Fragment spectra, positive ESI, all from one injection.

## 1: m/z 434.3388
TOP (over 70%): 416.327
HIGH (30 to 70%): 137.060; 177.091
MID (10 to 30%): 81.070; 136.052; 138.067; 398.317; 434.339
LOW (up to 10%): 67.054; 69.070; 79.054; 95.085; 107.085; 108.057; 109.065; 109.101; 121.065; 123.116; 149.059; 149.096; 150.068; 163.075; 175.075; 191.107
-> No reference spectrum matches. Candidate ion formulas, none certain: C25H44N3O3+ 0.63. The first would be C25H43N3O3 as [M+H]+. Losses from the precursor: H2O to 416.327, 2 H2O to 398.317. By mass alone: 121.065 C8H9O+, 109.101 C8H13+, 95.085 C7H11+, 81.070 C6H9+, 69.070 C5H9+. Observed at 8.2 min.

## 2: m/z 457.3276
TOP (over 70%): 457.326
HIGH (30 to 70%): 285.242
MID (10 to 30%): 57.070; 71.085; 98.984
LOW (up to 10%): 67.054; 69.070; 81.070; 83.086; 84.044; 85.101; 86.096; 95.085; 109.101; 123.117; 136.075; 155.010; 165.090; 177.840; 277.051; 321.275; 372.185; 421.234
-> Best ion formula, uncertain: C27H46NaO4+. This ion alone may not settle the call. Observed at 8.2 min.

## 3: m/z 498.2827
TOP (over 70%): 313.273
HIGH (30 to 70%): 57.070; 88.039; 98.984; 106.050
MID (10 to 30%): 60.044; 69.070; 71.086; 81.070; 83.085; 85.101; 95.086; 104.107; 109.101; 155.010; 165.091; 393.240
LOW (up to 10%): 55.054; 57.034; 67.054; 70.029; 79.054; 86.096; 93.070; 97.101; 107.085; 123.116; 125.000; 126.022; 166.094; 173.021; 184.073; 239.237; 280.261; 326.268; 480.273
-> Tentatively the lipid LPS 16:0 (C22H44NO9P, [M+H]+). Observed at 8.2 min.

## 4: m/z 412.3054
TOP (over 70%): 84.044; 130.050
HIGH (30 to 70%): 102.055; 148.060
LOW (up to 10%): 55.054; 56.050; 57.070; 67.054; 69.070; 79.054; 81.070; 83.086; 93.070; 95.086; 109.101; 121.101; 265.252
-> Tentatively the lipid FA 18:1 amide of glutamic acid (C23H41NO5, [M+H]+). Observed at 8.2 min.

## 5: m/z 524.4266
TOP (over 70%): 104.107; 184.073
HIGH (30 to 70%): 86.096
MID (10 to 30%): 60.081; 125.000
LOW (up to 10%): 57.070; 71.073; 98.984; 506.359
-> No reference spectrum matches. No confident formula. By mass alone: 104.107 C5H14NO+, 86.096 C5H12N+, 60.081 C3H10N+. Possible markers: 104.107 (choline). Observed at 8.3 min.

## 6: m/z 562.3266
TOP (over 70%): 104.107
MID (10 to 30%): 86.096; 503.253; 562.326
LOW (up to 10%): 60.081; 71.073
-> Tentatively the lipid LPC 18:0 (C26H54NO7P, [M+K]+). Observed at 8.3 min.

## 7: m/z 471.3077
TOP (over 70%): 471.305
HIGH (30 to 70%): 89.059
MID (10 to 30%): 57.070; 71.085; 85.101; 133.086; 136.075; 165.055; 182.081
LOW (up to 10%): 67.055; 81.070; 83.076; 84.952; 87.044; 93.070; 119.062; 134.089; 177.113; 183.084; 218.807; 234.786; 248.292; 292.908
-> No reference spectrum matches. Candidate ion formulas, none certain: C24H43N2O7+ 0.09. By mass alone: 136.075 C8H10NO+, 133.086 C6H13O3+, 93.070 C7H9+, 89.059 C4H9O2+, 85.101 C6H13+, 81.070 C6H9+, 71.085 C5H11+, 57.070 C4H9+. Possible markers: 136.075 (tyrosine immonium), 133.086 (polyethylene glycol unit), 89.059 (polyethylene glycol unit). Observed at 8.3 min.

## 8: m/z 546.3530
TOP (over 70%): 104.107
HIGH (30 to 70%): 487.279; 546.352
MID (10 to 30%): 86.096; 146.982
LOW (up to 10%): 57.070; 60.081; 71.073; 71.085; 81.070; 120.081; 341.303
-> Ion C26H54NNaO7P+, likely [M+Na]+ of C26H54NO7P; structure open. Likely class: Glycerophospholipids. Observed at 8.3 min.

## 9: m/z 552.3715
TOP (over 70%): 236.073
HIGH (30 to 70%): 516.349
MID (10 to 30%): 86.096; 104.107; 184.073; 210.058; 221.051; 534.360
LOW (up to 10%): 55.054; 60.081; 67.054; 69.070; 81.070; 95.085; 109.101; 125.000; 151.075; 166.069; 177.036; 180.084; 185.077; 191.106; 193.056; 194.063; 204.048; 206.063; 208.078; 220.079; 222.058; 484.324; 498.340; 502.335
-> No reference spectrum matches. Candidate ion formulas, none certain: C31H54NO5S+ 0.53. The first would be C31H53NO5S as [M+H]+. Losses from the precursor: H2O to 534.360, 2 H2O to 516.349. By mass alone: 104.107 C5H14NO+, 86.096 C5H12N+, 81.070 C6H9+. Possible markers: 104.107 (choline). Observed at 8.3 min.

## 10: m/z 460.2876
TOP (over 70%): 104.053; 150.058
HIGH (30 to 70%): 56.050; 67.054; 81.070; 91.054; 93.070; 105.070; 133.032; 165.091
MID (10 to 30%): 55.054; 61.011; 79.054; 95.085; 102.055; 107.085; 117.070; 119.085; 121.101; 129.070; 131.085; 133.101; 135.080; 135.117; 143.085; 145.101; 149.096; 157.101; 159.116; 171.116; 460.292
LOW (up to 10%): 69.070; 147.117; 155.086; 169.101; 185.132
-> Tentatively the lipid FA 22:6 amide of methionine (C27H41NO3S, [M+H]+). Observed at 8.4 min.

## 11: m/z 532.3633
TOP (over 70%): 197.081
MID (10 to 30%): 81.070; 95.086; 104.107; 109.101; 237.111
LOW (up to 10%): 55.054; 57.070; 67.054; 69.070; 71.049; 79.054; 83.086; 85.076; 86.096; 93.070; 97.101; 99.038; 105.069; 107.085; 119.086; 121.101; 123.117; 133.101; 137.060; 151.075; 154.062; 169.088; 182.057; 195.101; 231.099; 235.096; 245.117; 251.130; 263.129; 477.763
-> Best ion formula, uncertain: C31H50NO6+. Observed at 8.5 min.

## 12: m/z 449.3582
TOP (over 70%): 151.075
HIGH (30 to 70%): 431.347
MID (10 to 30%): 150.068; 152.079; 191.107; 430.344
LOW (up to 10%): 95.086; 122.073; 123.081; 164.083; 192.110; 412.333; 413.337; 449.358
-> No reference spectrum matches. Candidate ion formulas, none certain: C23H49N2O6+ 0.50. Losses from the precursor: H2O to 431.347. By mass alone: 123.081 C8H11O+, 95.086 C7H11+. Observed at 8.5 min.

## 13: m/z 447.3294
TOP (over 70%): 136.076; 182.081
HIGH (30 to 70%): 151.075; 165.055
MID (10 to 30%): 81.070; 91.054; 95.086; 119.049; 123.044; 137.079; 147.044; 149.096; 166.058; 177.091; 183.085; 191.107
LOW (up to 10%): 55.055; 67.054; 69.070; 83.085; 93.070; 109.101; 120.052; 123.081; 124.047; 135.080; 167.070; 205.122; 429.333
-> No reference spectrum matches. No confident formula. By mass alone: 167.070 C9H11O3+, 149.096 C10H13O+, 136.076 C8H10NO+, 123.044 C7H7O2+, 95.086 C7H11+, 91.054 C7H7+, 81.070 C6H9+, 69.070 C5H9+. Possible markers: 136.076 (tyrosine immonium), 91.054 (benzyl or tropylium). Observed at 8.5 min.

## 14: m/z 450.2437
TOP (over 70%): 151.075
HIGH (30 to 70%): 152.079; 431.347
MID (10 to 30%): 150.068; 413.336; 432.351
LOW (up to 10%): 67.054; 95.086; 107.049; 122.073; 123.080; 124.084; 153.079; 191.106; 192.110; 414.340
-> Ion formula C23H41KNO3S+; adduct and structure open. This ion alone may not settle the call. Much of the strong signal is not assigned to this ion. Observed at 8.5 min.

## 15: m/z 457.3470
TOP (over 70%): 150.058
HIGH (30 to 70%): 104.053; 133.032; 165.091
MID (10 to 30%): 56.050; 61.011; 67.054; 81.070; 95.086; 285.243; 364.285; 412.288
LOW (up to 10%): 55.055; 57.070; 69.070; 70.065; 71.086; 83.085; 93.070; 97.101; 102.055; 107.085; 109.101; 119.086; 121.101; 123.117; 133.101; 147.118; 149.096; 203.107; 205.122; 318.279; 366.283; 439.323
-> Best ion formula, uncertain: C25H49N2O3S+. Observed at 8.5 min.

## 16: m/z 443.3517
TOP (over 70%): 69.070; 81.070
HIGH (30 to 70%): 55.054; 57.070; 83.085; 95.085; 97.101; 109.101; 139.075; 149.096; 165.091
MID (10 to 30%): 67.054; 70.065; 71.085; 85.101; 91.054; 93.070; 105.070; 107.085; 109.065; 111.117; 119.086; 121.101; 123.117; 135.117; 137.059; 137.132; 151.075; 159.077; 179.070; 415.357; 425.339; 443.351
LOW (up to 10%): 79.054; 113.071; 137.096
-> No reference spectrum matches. No confident formula. Losses from the precursor: CO to 415.357. By mass alone: 149.096 C10H13O+, 97.101 C7H13+, 95.085 C7H11+, 83.085 C6H11+, 81.070 C6H9+, 69.070 C5H9+, 57.070 C4H9+, 55.054 C4H7+. Observed at 8.5 min.

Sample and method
Organism: Mus musculus
Instrument: Q Exactive
Data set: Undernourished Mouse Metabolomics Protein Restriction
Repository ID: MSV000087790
